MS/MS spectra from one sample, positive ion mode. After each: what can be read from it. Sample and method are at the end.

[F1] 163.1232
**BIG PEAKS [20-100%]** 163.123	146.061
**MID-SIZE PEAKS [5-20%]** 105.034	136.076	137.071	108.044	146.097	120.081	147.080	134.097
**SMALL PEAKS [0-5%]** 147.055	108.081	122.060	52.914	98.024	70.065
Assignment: The ion is C10H15N2+. This scan alone may not settle the call. Some main peaks are unassigned, so the spectrum may be mixed. Retention 1.1 min.

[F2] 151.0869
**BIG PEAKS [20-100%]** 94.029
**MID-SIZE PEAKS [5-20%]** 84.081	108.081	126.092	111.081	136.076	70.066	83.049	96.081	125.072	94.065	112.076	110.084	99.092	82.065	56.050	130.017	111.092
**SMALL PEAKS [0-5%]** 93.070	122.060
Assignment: Ion C8H11N2O+, likely [M+H]+ of C8H10N2O; structure open. Estimated probability 0.77. Retention 1.1 min.
Fragment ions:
125.072: C6H9N2O+ (loss of C2H2)
122.060: C7H8NO+ (loss of CH3N)
112.076: C6H10NO+ (loss of C2HN)
111.081: C7H11O+ (loss of CN2)
108.081: C7H10N+ (loss of HNCO)
96.081: C6H10N+ (loss of C2HNO)
94.065: C6H8N+ (loss of C2H3NO)
94.029: C5H4NO+ (loss of C3H7N)
93.070: C7H9+ (loss of CH2N2O)
84.081: C5H10N+ (loss of C3HNO)
83.049: C5H7O+ (loss of C3H4N2)
82.065: C5H8N+ (loss of C3H3NO)
70.066: C4H8N+ (loss of C4H3NO)
56.050: C3H6N+ (loss of C5H5NO)

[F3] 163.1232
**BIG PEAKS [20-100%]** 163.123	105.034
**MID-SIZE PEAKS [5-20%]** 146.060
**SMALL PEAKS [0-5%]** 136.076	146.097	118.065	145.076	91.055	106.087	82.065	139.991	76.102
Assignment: The ion is C10H15N2+. Retention 1.1 min.

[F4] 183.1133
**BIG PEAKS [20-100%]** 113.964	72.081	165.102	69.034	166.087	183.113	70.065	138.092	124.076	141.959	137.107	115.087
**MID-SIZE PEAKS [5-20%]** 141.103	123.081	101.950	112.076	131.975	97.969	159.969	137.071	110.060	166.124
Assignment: The ion is C9H15N2O2+. Estimated probability 0.99. Retention 1.1 min.
Fragment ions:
183.113: C9H15N2O2+ precursor
166.087: C9H12NO2+ (loss of NH3)
165.102: C9H13N2O+ (loss of H2O)
141.103: C7H13N2O+ (loss of C2H2O)
138.092: C8H12NO+ (loss of CH3NO)
137.107: C8H13N2+ (loss of CH2O2)
137.071: C7H9N2O+ (loss of C2H6O)
124.076: C7H10NO+ (loss of C2H5NO)
123.081: C8H11O+ (loss of CH4N2O)
115.087: C5H11N2O+ (loss of C4H4O)
112.076: C6H10NO+ (loss of C3H5NO)
110.060: C6H8NO+ (loss of C3H7NO)
72.081: C4H10N+
70.065: C4H8N+
69.034: C4H5O+

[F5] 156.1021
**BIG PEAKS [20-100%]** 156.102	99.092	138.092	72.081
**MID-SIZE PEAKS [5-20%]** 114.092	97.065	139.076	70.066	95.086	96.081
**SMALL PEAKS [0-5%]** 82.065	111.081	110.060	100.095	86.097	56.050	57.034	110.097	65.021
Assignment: Ion C8H14NO2+, likely [M+H]+ of C8H13NO2; structure open. Estimated probability 0.87. Retention 1.1 min.
Fragment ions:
156.102: C8H14NO2+ precursor
139.076: C8H11O2+ (loss of NH3)
138.092: C8H12NO+ (loss of H2O)
114.092: C6H12NO+ (loss of C2H2O)
111.081: C7H11O+ (loss of CH3NO)
110.097: C7H12N+ (loss of CH2O2)
110.060: C6H8NO+ (loss of C2H6O)
97.065: C6H9O+ (loss of C2H5NO)
96.081: C6H10N+ (loss of C2H4O2)
95.086: C7H11+ (loss of CH3NO2)
86.097: C5H12N+ (loss of C3H2O2)
82.065: C5H8N+ (loss of C3H6O2)
72.081: C4H10N+ (loss of C4H4O2)
70.066: C4H8N+ (loss of C4H6O2)
57.034: C3H5O+ (loss of C5H9NO)
56.050: C3H6N+

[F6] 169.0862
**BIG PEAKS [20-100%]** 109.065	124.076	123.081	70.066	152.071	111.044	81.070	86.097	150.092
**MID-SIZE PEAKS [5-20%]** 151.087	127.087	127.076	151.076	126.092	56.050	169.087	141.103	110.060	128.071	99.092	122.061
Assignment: Neutral losses: H2O to 151.076, C2H2O to 127.076, CH2O2 to 123.081, C2H4O2 to 109.065. By mass alone: 151.076 C9H11O2+, 128.071 C6H10NO2+, 127.087 C6H11N2O+, 127.076 C7H11O2+, 124.076 C7H10NO+, 123.081 C8H11O+, 122.061 C7H8NO+, 111.044 C6H7O2+, 110.060 C6H8NO+, 109.065 C7H9O+, 99.092 C5H11N2+, 81.070 C6H9+. Formula: undetermined. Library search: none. Retention 1.1 min.

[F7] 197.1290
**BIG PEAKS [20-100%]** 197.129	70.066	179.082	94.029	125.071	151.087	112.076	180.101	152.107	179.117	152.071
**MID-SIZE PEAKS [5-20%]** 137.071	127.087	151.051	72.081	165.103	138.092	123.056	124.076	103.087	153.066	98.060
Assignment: Ion C10H17N2O2+, likely [M+H]+ of C10H16N2O2; structure open. Estimated probability 0.79. Retention 1.1 min.
Ranked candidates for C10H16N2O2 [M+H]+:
1-acetyl-N-cyclopropylpyrrolidine-2-carboxamide, CC(=O)N1CCCC1C(=O)NC1CC1 0.12
not listed 0.88
Fragment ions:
197.129: C10H17N2O2+ precursor
179.117: C10H15N2O+ (loss of H2O)
165.103: C9H13N2O+ (loss of CH4O)
153.066: C7H9N2O2+ (loss of C3H8)
152.107: C9H14NO+ (loss of CH3NO)
152.071: C8H10NO2+ (loss of C2H7N)
151.087: C8H11N2O+ (loss of C2H6O)
138.092: C8H12NO+ (loss of C2H5NO)
137.071: C7H9N2O+ (loss of C3H8O)
127.087: C6H11N2O+ (loss of C4H6O)
125.071: C6H9N2O+ (loss of C4H8O)
124.076: C7H10NO+ (loss of C3H7NO)
123.056: C6H7N2O+ (loss of C4H10O)
112.076: C6H10NO+ (loss of C4H7NO)
103.087: C4H11N2O+ (loss of C6H6O)
98.060: C5H8NO+ (loss of C5H9NO)
94.029: C5H4NO+
72.081: C4H10N+
70.066: C4H8N+

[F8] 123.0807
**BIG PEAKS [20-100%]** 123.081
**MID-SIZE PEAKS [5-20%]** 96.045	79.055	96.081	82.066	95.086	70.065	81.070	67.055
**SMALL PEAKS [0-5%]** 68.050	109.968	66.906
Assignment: Neutral losses: CO to 95.086, C2H2O to 81.070. By mass alone: 95.086 C7H11+, 82.066 C5H8N+, 81.070 C6H9+, 79.055 C6H7+, 68.050 C4H6N+, 67.055 C5H7+. Formula: undetermined. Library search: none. Retention 1.1 min.

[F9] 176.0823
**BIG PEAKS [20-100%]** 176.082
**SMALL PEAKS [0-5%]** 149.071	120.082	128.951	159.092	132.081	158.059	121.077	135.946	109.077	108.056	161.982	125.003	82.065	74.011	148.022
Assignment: Best ion formula, uncertain: C9H10N3O+. This scan alone may not settle the call. Retention 1.1 min.

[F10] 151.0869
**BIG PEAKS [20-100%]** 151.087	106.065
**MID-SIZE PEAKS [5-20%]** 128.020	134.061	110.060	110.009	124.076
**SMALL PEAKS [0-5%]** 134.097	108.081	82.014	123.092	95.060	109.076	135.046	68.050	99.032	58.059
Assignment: Ion C8H11N2O+, likely [M+H]+ of C8H10N2O; structure open. Estimated probability 0.83. Retention 1.1 min.
Fragment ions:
151.087: C8H11N2O+ precursor
134.061: C8H8NO+ (loss of NH3)
124.076: C7H10NO+ (loss of HCN)
123.092: C7H11N2+ (loss of CO)
110.060: C6H8NO+ (loss of C2H3N)
109.076: C6H9N2+ (loss of C2H2O)
108.081: C7H10N+ (loss of HNCO)
106.065: C7H8N+ (loss of CH3NO)
95.060: C5H7N2+ (loss of C3H4O)
68.050: C4H6N+ (loss of C4H5NO)

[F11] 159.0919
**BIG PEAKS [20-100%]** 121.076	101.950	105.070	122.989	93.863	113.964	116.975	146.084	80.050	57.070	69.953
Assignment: Best ion formula, uncertain: C10H11N2+. Retention 1.1 min.

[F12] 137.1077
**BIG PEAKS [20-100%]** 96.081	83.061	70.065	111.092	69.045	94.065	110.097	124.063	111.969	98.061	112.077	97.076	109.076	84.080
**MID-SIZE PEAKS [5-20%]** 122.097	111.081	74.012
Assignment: Best ion formula, uncertain: C8H13N2+. Estimated probability 0.77. Retention 1.1 min.
Fragment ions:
111.092: C6H11N2+ (loss of C2H2)
110.097: C7H12N+ (loss of HCN)
109.076: C6H9N2+ (loss of C2H4)
97.076: C5H9N2+ (loss of C3H4)
96.081: C6H10N+ (loss of C2H3N)
94.065: C6H8N+ (loss of C2H5N)
84.080: C5H10N+ (loss of C3H3N)
83.061: C4H7N2+ (loss of C4H6)
70.065: C4H8N+ (loss of C4H5N)
69.045: C3H5N2+ (loss of C5H8)

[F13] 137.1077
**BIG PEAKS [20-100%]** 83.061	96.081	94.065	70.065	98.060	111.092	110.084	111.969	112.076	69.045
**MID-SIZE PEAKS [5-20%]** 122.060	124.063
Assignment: Best ion formula, uncertain: C8H13N2+. Estimated probability 0.77. Retention 1.2 min.
Fragment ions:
111.092: C6H11N2+ (loss of C2H2)
96.081: C6H10N+ (loss of C2H3N)
94.065: C6H8N+ (loss of C2H5N)
83.061: C4H7N2+ (loss of C4H6)
70.065: C4H8N+ (loss of C4H5N)
69.045: C3H5N2+ (loss of C5H8)

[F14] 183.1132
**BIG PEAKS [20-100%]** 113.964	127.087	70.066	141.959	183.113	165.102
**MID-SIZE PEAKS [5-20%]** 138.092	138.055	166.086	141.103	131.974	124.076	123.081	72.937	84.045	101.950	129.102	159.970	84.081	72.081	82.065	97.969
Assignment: The ion is C9H15N2O2+. This scan alone may not settle the call. Estimated probability 0.97. Retention 1.2 min.
Fragment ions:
183.113: C9H15N2O2+ precursor
166.086: C9H12NO2+ (loss of NH3)
165.102: C9H13N2O+ (loss of H2O)
141.103: C7H13N2O+ (loss of C2H2O)
138.092: C8H12NO+ (loss of CH3NO)
138.055: C7H8NO2+ (loss of C2H7N)
129.102: C6H13N2O+ (loss of C3H2O)
127.087: C6H11N2O+ (loss of C3H4O)
124.076: C7H10NO+ (loss of C2H5NO)
123.081: C8H11O+ (loss of CH4N2O)
84.081: C5H10N+ (loss of C4H5NO2)
84.045: C4H6NO+ (loss of C5H9NO)
82.065: C5H8N+
72.081: C4H10N+
70.066: C4H8N+

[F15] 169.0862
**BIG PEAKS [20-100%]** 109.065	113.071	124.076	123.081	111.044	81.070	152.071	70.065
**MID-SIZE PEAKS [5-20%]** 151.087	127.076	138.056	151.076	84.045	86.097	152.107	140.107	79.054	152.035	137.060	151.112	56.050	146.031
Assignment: Neutral losses: H2O to 151.076, C2H2O to 127.076, CH2O2 to 123.081, C2H4O2 to 109.065. By mass alone: 151.076 C9H11O2+, 137.060 C8H9O2+, 127.076 C7H11O2+, 124.076 C7H10NO+, 123.081 C8H11O+, 113.071 C5H9N2O+, 111.044 C6H7O2+, 109.065 C7H9O+, 81.070 C6H9+, 79.054 C6H7+. Formula: undetermined. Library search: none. Retention 1.2 min.

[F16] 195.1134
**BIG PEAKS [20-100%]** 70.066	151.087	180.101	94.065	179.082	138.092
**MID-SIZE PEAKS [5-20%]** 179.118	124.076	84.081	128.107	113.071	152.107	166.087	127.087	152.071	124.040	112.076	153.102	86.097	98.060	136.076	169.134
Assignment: Ion C10H15N2O2+, likely [M+H]+ of C10H14N2O2; structure open. This scan alone may not settle the call. Estimated probability 0.75. Retention 1.2 min.
Ranked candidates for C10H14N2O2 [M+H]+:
Laccarin, CC(O)=C1C(O)=NC2C1=NCCC2C 0.08
O=C1C2CCCN2C(=O)C2CCCN12 0.07
not listed 0.85
Fragment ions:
179.082: C9H11N2O2+ (loss of CH4)
166.087: C9H12NO2+ (loss of CH3N)
153.102: C8H13N2O+ (loss of C2H2O)
152.107: C9H14NO+ (loss of HNCO)
152.071: C8H10NO2+ (loss of C2H5N)
151.087: C8H11N2O+ (loss of C2H4O)
138.092: C8H12NO+ (loss of C2H3NO)
136.076: C8H10NO+ (loss of C2H5NO)
128.107: C7H14NO+ (loss of C3HNO)
127.087: C6H11N2O+ (loss of C4H4O)
124.076: C7H10NO+ (loss of C3H5NO)
124.040: C6H6NO2+ (loss of C4H9N)
113.071: C5H9N2O+ (loss of C5H6O)
112.076: C6H10NO+ (loss of C4H5NO)
98.060: C5H8NO+ (loss of C5H7NO)
94.065: C6H8N+
86.097: C5H12N+
84.081: C5H10N+
70.066: C4H8N+

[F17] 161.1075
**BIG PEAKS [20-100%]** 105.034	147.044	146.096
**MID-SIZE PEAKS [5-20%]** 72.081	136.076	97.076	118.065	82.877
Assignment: Best ion formula, uncertain: C10H13N2+. Some main peaks are unassigned, so the spectrum may be mixed. Retention 1.2 min.

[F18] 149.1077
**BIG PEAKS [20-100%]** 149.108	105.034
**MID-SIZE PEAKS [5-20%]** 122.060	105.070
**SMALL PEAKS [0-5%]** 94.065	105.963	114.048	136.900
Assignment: Best ion formula, uncertain: C9H13N2+. This scan alone may not settle the call. Retention 1.2 min.

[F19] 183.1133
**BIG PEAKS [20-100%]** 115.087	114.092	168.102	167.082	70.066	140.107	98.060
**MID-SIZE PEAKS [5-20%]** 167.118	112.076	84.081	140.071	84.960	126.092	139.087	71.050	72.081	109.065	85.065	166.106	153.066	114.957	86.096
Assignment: Best ion formula, uncertain: C9H15N2O2+. Estimated probability 0.65. Retention 1.2 min.
Fragment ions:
167.082: C8H11N2O2+ (loss of CH4)
153.066: C7H9N2O2+ (loss of C2H6)
140.107: C8H14NO+ (loss of HNCO)
140.071: C7H10NO2+ (loss of C2H5N)
139.087: C7H11N2O+ (loss of C2H4O)
126.092: C7H12NO+ (loss of C2H3NO)
115.087: C5H11N2O+ (loss of C4H4O)
114.092: C6H12NO+ (loss of C3H3NO)
112.076: C6H10NO+ (loss of C3H5NO)
109.065: C7H9O+ (loss of C2H6N2O)
98.060: C5H8NO+ (loss of C4H7NO)
86.096: C5H12N+ (loss of C4H3NO2)
85.065: C5H9O+ (loss of C4H6N2O)
84.081: C5H10N+ (loss of C4H5NO2)
72.081: C4H10N+
71.050: C4H7O+
70.066: C4H8N+

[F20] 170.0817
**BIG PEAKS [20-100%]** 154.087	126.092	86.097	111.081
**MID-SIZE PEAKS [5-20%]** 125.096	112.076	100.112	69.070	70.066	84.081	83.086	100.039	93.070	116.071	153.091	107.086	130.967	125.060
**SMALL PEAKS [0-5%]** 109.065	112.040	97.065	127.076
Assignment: The ion is C8H12NO3+. Retention 1.2 min.

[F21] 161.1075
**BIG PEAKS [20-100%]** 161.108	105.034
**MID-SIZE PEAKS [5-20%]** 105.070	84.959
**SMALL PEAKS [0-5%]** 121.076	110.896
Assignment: Best ion formula, uncertain: C10H13N2+. Retention 1.2 min.

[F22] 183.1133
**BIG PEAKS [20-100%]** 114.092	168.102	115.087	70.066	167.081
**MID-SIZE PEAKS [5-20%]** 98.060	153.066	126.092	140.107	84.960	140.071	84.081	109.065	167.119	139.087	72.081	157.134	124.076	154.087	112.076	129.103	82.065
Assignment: Best ion formula, uncertain: C9H15N2O2+. Estimated probability 0.65. Retention 1.2 min.
Fragment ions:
167.081: C8H11N2O2+ (loss of CH4)
154.087: C8H12NO2+ (loss of CH3N)
153.066: C7H9N2O2+ (loss of C2H6)
140.107: C8H14NO+ (loss of HNCO)
140.071: C7H10NO2+ (loss of C2H5N)
139.087: C7H11N2O+ (loss of C2H4O)
129.103: C6H13N2O+ (loss of C3H2O)
126.092: C7H12NO+ (loss of C2H3NO)
124.076: C7H10NO+ (loss of C2H5NO)
115.087: C5H11N2O+ (loss of C4H4O)
114.092: C6H12NO+ (loss of C3H3NO)
112.076: C6H10NO+ (loss of C3H5NO)
109.065: C7H9O+ (loss of C2H6N2O)
98.060: C5H8NO+ (loss of C4H7NO)
84.081: C5H10N+ (loss of C4H5NO2)
82.065: C5H8N+
72.081: C4H10N+
70.066: C4H8N+

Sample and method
Sample origin: Homo sapiens
Instrument: Q Exactive
Run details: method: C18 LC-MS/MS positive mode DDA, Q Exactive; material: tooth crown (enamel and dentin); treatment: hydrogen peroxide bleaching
Data set: phase 3 300 human teeth samples
